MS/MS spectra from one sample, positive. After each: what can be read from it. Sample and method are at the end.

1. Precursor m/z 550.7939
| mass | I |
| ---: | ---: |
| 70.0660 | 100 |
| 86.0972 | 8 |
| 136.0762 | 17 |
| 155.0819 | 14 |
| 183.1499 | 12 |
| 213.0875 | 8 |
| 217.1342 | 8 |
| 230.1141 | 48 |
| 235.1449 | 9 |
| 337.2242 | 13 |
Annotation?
Small ions: 155.0819 C7H11N2O2+, 136.0762 C8H10NO+, 86.0972 C5H12N+. Possible markers: 136.0762 (tyrosine immonium). It comes off at 9.2 min.

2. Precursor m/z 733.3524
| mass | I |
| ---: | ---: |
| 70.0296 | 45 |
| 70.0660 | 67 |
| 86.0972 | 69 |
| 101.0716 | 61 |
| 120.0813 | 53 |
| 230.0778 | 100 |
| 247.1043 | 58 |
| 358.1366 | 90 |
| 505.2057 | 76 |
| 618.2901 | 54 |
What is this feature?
Small ions: 120.0813 C8H10N+, 101.0716 C4H9N2O+, 86.0972 C5H12N+. Possible markers: 120.0813 (phenylalanine immonium). It comes off at 9.2 min.

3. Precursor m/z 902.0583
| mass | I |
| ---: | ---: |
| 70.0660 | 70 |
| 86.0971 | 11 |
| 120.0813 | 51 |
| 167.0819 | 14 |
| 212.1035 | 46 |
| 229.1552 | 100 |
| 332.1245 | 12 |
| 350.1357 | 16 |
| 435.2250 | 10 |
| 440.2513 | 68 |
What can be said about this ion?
Small ions: 167.0819 C8H11N2O2+, 120.0813 C8H10N+, 86.0971 C5H12N+. Possible markers: 120.0813 (phenylalanine immonium). It comes off at 9.0 min.

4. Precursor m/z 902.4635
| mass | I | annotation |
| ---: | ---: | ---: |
| 70.0660 | 52 | C4H8N+ |
| 86.0971 | 9 | C5H12N+ |
| 120.0813 | 37 | C8H10N+ |
| 167.0818 | 12 | C8H11N2O2+ |
| 184.1086 | 8 | C8H14N3O2+ |
| 212.1035 | 48 | C9H14N3O3+ |
| 229.1552 | 100 | C11H21N2O3+ |
| 332.1247 | 13 | C16H18N3O5+ |
| 350.1351 | 19 | C16H20N3O6+ |
| 440.2514 | 46 |  |
What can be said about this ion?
[M+H]+ of C42H63N9O13; a weak lead is CCC(C)C(NC(=O)C1CCCN1C(=O)C(CC(N)=O)NC(=O)C1CCCN1C(=O)C(NC(=O)C(CC(=O)O)NC(=O)C(CO)NC(=O)C(N)Cc1ccccc1)C(C)CC)C(=O)O or something close to it. Likely class: Peptidomimetics. It comes off at 9.0 min.
Structure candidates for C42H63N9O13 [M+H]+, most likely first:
28% CCC(C)C(NC(=O)C1CCCN1C(=O)C(CC(N)=O)NC(=O)C1CCCN1C(=O)C(NC(=O)C(CC(=O)O)NC(=O)C(CO)NC(=O)C(N)Cc1ccccc1)C(C)CC)C(=O)O
3% CCC(C)C(NC(=O)C(CC(=O)O)NC(=O)C(CO)NC(=O)C(N)Cc1ccccc1)C(=O)N1CCCC1C(=O)NC(CC(N)=O)C(=O)N1CCCC1C(=O)NC(CC(C)C)C(=O)O (in silico)
69% not listed

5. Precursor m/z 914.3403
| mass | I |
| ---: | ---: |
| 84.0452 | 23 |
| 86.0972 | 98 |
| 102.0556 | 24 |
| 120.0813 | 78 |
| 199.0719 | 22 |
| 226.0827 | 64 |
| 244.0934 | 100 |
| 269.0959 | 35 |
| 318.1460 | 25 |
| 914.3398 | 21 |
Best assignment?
Small ions: 120.0813 C8H10N+, 102.0556 C4H8NO2+, 86.0972 C5H12N+. Possible markers: 120.0813 (phenylalanine immonium), 86.0972 (leucine or isoleucine immonium). It comes off at 9.0 min.

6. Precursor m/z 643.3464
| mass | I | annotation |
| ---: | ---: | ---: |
| 70.0660 | 100 | C4H8N+ |
| 86.0972 | 15 | C5H12N+ |
| 159.0921 | 23 | C10H11N2+ |
| 183.1498 | 20 | C10H19N2O+ |
| 199.1084 | 17 | C9H15N2O3+ |
| 211.1448 | 17 | C11H19N2O2+ |
| 227.1032 | 30 | C10H15N2O4+ |
| 287.1393 | 18 | C16H19N2O3+ |
| 340.1875 | 16 | C16H26N3O5+ |
| 643.3464 | 17 | precursor |
Which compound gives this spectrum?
Likely formula C32H46N6O8 ([M+H]+, ion C32H47N6O8+). It comes off at 9.3 min.

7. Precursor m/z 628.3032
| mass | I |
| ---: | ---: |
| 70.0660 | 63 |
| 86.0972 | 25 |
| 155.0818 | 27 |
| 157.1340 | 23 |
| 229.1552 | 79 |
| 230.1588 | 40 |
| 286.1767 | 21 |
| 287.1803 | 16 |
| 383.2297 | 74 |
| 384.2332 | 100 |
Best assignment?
Small ions: 157.1340 C8H17N2O+, 155.0818 C7H11N2O2+, 86.0972 C5H12N+. Possible markers: 86.0972 (leucine or isoleucine immonium). It comes off at 9.0 min.

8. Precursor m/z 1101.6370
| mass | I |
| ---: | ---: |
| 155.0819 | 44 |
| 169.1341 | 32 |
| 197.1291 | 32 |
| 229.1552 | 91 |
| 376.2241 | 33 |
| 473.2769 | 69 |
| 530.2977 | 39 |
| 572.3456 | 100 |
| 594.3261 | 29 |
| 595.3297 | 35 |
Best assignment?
Small ions: 169.1341 C9H17N2O+, 155.0819 C7H11N2O2+. It comes off at 9.2 min.

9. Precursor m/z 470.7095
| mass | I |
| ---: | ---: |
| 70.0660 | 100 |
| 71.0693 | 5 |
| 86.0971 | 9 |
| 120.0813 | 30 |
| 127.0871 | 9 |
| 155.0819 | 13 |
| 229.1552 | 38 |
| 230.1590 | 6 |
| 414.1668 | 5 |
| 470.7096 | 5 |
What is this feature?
Small ions: 155.0819 C7H11N2O2+, 127.0871 C6H11N2O+, 120.0813 C8H10N+, 86.0971 C5H12N+. Possible markers: 120.0813 (phenylalanine immonium). It comes off at 8.9 min.

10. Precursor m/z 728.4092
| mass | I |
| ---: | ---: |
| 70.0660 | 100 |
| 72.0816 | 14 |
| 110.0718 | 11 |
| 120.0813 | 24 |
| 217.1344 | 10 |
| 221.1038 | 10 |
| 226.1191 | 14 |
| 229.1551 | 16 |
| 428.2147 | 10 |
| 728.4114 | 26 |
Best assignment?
Small ions: 120.0813 C8H10N+, 110.0718 C5H8N3+. Possible markers: 120.0813 (phenylalanine immonium). It comes off at 9.2 min.

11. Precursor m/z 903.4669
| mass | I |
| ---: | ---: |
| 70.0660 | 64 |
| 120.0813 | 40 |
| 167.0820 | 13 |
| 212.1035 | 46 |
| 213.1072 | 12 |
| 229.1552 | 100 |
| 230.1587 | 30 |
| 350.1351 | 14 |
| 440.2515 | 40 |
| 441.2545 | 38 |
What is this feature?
[M+H]+ of C42H63N9O13; a weak lead is CCC(C)C(NC(=O)C1CCCN1C(=O)C(CC(N)=O)NC(=O)C1CCCN1C(=O)C(NC(=O)C(CC(=O)O)NC(=O)C(CO)NC(=O)C(N)Cc1ccccc1)C(C)CC)C(=O)O or something close to it. Likely class: Peptidomimetics. The selected precursor is its M+1 isotope peak. It comes off at 9.4 min.

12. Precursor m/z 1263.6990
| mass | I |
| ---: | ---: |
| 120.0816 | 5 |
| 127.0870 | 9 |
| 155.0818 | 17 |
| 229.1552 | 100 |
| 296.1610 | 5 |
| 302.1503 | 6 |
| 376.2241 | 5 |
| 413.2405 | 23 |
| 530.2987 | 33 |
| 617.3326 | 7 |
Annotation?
Small ions: 155.0818 C7H11N2O2+, 127.0870 C6H11N2O+, 120.0816 C8H10N+. It comes off at 9.2 min.

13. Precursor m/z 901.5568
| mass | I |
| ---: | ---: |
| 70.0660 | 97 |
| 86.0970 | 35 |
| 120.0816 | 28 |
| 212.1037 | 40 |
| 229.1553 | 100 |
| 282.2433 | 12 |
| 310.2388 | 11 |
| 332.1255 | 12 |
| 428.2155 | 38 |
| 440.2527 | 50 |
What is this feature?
Small ions: 120.0816 C8H10N+, 86.0970 C5H12N+. Possible markers: 120.0816 (phenylalanine immonium), 86.0970 (leucine or isoleucine immonium). It comes off at 9.0 min.

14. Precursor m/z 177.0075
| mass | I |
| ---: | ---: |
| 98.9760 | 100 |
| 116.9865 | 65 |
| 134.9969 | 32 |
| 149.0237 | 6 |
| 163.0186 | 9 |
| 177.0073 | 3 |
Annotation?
Probably not a sample metabolite as such: calcium adduct ion, CaC4H9O5+. It comes off at 9.3 min.

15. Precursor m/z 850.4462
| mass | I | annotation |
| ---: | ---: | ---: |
| 70.0660 | 26 | C4H8N+ |
| 132.0812 | 49 | C9H10N+ |
| 201.1392 | 92 | C13H17N2+ |
| 229.1340 | 50 | C14H17N2O+ |
| 230.1140 | 41 | C9H16N3O4+ |
| 257.1291 | 100 | C15H17N2O2+ |
| 349.2246 | 27 | C18H29N4O3+ |
| 411.2036 | 40 |  |
| 621.3405 | 32 |  |
| 850.4498 | 29 | precursor |
What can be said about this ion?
Best ion formula, uncertain: C42H60N9O10+. It comes off at 9.1 min.

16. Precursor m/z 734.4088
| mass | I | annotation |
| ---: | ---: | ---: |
| 70.0660 | 100 | C4H8N+ |
| 86.0972 | 23 | C5H12N+ |
| 120.0815 | 8 | C8H10N+ |
| 171.1134 | 8 | C8H15N2O2+ |
| 199.1082 | 10 | C9H15N2O3+ |
| 268.1667 | 9 | C13H22N3O3+ |
| 278.1508 | 15 | C14H20N3O3+ |
| 296.1612 | 11 | C14H22N3O4+ |
| 316.1875 | 16 | C14H26N3O5+ |
| 413.2406 | 49 |  |
Which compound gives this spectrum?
Best ion formula, uncertain: C35H56N7O10+. It comes off at 9.1 min.

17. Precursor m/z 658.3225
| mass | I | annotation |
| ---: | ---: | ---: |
| 70.0660 | 53 | C4H8N+ |
| 86.0971 | 13 | C5H12N+ |
| 155.0819 | 12 | C7H11N2O2+ |
| 183.1496 | 23 | C10H19N2O+ |
| 211.1447 | 14 | C11H19N2O2+ |
| 357.2142 | 19 | C16H29N4O5+ |
| 398.2053 | 16 |  |
| 515.2640 | 16 | C28H36N4NaO4+ |
| 561.2699 | 33 | C29H38N4NaO6+ (C5H7NO lost) |
| 658.3221 | 100 | precursor |
What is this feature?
Best ion formula, uncertain: C34H45N5NaO7+. It comes off at 8.9 min.

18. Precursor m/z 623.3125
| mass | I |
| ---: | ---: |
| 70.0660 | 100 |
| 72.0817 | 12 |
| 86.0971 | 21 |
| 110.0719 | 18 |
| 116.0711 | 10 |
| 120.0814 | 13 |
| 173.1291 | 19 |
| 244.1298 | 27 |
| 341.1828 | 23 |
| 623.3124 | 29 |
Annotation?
Small ions: 173.1291 C8H17N2O2+, 120.0814 C8H10N+, 116.0711 C5H10NO2+, 110.0719 C5H8N3+, 86.0971 C5H12N+. Possible markers: 110.0719 (histidine immonium), 86.0971 (leucine or isoleucine immonium). It comes off at 9.1 min.

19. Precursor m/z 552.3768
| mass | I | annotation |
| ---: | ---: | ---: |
| 70.0660 | 92 | C4H8N+ |
| 86.0972 | 27 | C5H12N+ |
| 183.1498 | 25 | C10H19N2O+ |
| 211.1447 | 30 | C11H19N2O2+ |
| 229.1553 | 62 | C11H21N2O3+ |
| 296.1378 | 16 | C14H20N2O5+• |
| 324.2289 | 8 | C17H30N3O3+ |
| 342.1432 | 42 |  |
| 439.1963 | 100 |  |
| 552.3734 | 15 | precursor |
Which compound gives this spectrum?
Likely formula C28H49N5O6 ([M+H]+, ion C28H50N5O6+). Likely class: Carboxylic acids and derivatives. It comes off at 9.3 min.
Structure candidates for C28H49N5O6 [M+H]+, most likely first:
16% CCC(C)C(N)C(=O)N1CCCC1C(=O)NC(C(=O)N1CCCC1C(=O)NC(C(=O)O)C(C)CC)C(C)CC (in silico)
8% CC(C)CC(N)C(=O)N1CCCC1C(=O)NC(CC(C)C)C(=O)N1CCCC1C(=O)NC(CC(C)C)C(=O)O
76% not listed

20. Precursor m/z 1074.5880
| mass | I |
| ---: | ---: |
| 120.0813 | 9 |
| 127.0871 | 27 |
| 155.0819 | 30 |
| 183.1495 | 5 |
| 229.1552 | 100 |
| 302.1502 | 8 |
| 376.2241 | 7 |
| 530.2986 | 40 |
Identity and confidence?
Small ions: 155.0819 C7H11N2O2+, 127.0871 C6H11N2O+, 120.0813 C8H10N+. It comes off at 9.3 min.

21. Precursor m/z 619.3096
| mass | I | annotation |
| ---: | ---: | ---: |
| 70.0660 | 65 | C4H8N+ |
| 116.0712 | 23 | C5H10NO2+ |
| 120.0814 | 23 | C8H10N+ |
| 133.0613 | 49 | C4H9N2O3+ |
| 213.1241 | 32 | C10H17N2O3+ |
| 216.0988 | 19 | C8H14N3O4+ |
| 244.0935 | 100 | C9H14N3O5+ |
| 244.1296 | 21 | C10H18N3O4+ |
| 341.1829 | 26 |  |
| 391.1625 | 41 | C18H23N4O6+ |
What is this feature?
Best ion formula, uncertain: C29H43N6O9+. The call may need more than this one scan. It comes off at 9.3 min.

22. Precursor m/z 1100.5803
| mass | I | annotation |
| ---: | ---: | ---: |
| 155.0818 | 36 | C7H11N2O2+ |
| 183.1497 | 47 | C10H19N2O+ |
| 217.1340 | 28 | C13H17N2O+ |
| 230.1143 | 39 | C9H16N3O4+ |
| 252.1352 | 29 | C12H18N3O3+ |
| 337.2243 | 68 |  |
| 365.2194 | 47 |  |
| 594.3264 | 100 |  |
| 838.4464 | 43 |  |
| 1100.5813 | 54 | precursor |
Best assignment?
Composition C55H78N11O13+; not identified further. It comes off at 9.1 min.

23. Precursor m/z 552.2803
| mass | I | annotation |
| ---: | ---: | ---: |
| 70.0660 | 29 | C4H8N+ |
| 86.0972 | 9 | C5H12N+ |
| 183.1498 | 5 | C10H19N2O+ |
| 195.0745 | 5 | C7H12N2NaO3+ |
| 211.1446 | 6 | C11H19N2O2+ |
| 229.1553 | 18 | C11H21N2O3+ |
| 296.1378 | 11 | C15H19N3NaO2+ |
| 342.1432 | 22 | C16H21N3NaO4+ |
| 439.1963 | 47 | C21H28N4NaO5+ |
| 552.2809 | 100 | precursor |
Annotation?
Best ion formula, uncertain: C27H39N5NaO6+. It comes off at 9.2 min.

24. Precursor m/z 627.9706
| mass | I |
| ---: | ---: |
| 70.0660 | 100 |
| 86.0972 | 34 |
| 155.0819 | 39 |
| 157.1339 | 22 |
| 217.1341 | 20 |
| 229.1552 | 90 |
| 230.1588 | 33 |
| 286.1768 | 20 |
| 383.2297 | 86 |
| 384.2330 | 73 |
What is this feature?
Small ions: 157.1339 C8H17N2O+, 155.0819 C7H11N2O2+, 86.0972 C5H12N+. Possible markers: 86.0972 (leucine or isoleucine immonium). It comes off at 8.9 min.

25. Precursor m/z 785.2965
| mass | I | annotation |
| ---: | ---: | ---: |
| 86.0972 | 65 | C5H12N+ |
| 120.0813 | 83 | C8H10N+ |
| 155.1183 | 21 | C8H15N2O+ |
| 183.1135 | 26 |  |
| 200.1400 | 100 | C9H18N3O2+ |
| 221.1290 | 20 |  |
| 228.1347 | 25 | C10H18N3O3+ |
| 269.0965 | 24 |  |
| 329.1287 | 24 |  |
| 558.1697 | 16 |  |
Which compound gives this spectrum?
Likely formula C32H48N8O11S2 ([M+H]+, ion C32H49N8O11S2+). It comes off at 8.8 min.

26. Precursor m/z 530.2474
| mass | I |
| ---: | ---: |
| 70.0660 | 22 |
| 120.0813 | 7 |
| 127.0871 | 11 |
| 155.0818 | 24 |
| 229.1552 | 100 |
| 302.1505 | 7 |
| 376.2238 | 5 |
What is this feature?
Small ions: 155.0818 C7H11N2O2+, 127.0871 C6H11N2O+, 120.0813 C8H10N+. It comes off at 8.8 min.

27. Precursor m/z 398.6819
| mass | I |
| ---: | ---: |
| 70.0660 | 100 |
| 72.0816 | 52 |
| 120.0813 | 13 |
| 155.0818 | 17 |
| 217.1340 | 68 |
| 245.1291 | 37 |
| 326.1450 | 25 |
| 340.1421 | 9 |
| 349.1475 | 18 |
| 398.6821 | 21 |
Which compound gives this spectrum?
Small ions: 155.0818 C7H11N2O2+, 120.0813 C8H10N+. It comes off at 9.0 min.

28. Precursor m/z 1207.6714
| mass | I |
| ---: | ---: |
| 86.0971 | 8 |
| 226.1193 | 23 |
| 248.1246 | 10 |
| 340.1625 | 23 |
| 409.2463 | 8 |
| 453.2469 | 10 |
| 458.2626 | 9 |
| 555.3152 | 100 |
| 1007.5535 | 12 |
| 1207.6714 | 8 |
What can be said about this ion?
Best ion formula, uncertain: C54H91N14O17+. Some main peaks are unassigned, so the spectrum may be mixed. It comes off at 9.1 min.

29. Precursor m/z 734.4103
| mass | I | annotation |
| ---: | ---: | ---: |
| 70.0660 | 100 | C4H8N+ |
| 86.0972 | 26 | C5H12N+ |
| 171.1133 | 9 | C8H15N2O2+ |
| 199.1084 | 12 | C9H15N2O3+ |
| 219.1345 | 9 | C9H19N2O4+ |
| 278.1508 | 10 | C14H20N3O3+ |
| 296.1609 | 8 | C14H22N3O4+ |
| 316.1870 | 15 | C14H26N3O5+ |
| 395.2296 | 9 |  |
| 413.2408 | 55 |  |
What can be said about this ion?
Best ion formula, uncertain: C35H56N7O10+. It comes off at 8.8 min.

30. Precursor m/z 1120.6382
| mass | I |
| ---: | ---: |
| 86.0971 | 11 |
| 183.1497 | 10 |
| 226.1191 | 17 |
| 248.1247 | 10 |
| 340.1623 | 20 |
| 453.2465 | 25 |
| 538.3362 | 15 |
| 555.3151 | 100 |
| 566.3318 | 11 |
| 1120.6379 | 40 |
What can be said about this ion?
Best ion formula, uncertain: C51H86N13O15+. This ion alone may not settle the call. It comes off at 8.8 min.

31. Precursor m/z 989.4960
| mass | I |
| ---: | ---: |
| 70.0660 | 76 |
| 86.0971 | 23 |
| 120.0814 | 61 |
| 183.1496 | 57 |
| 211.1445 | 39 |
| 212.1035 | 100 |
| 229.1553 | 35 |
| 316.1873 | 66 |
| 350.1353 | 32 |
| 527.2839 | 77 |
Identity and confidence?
Small ions: 120.0814 C8H10N+, 86.0971 C5H12N+. Possible markers: 120.0814 (phenylalanine immonium), 86.0971 (leucine or isoleucine immonium). It comes off at 9.3 min.

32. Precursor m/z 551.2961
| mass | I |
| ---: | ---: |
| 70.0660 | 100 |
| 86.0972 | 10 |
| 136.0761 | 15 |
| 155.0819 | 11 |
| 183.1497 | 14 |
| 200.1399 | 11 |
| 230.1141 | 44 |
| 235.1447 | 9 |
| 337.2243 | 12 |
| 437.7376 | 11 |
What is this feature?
Small ions: 155.0819 C7H11N2O2+, 136.0761 C8H10NO+, 86.0972 C5H12N+. It comes off at 9.3 min.

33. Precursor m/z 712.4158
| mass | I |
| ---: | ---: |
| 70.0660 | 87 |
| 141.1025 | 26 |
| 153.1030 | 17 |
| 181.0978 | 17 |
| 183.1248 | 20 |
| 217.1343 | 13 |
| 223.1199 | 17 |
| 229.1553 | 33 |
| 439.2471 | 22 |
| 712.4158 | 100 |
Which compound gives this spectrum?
Small ions: 153.1030 C8H13N2O+, 141.1025 C7H13N2O+. It comes off at 8.9 min.

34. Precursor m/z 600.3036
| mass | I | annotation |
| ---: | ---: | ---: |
| 70.0660 | 29 | C4H8N+ |
| 84.0816 | 13 | C5H10N+ |
| 86.0973 | 6 | C5H12N+ |
| 132.0812 | 71 | C9H10N+ |
| 201.1393 | 100 | C13H17N2+ |
| 229.1342 | 47 | C14H17N2O+ |
| 257.1292 | 68 | C15H17N2O2+ |
| 356.1825 | 17 | C16H26N3O6+ |
| 483.2266 | 6 | C25H31N4O6+ |
| 600.3040 | 14 | precursor |
Best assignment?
Likely formula C30H41N5O8 ([M+H]+, ion C30H42N5O8+). It comes off at 9.3 min.

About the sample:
Species: Yokenella regensburgei
MS platform: Q Exactive
Study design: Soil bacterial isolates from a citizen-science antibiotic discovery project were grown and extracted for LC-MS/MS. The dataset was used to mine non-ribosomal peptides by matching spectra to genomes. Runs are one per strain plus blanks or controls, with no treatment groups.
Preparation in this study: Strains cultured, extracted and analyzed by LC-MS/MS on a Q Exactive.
Strain: BAC068
Dataset: Tiny Earth JGI strains Batch 1
Keywords: Tiny Earth, JGI, Antibiotic Discovery
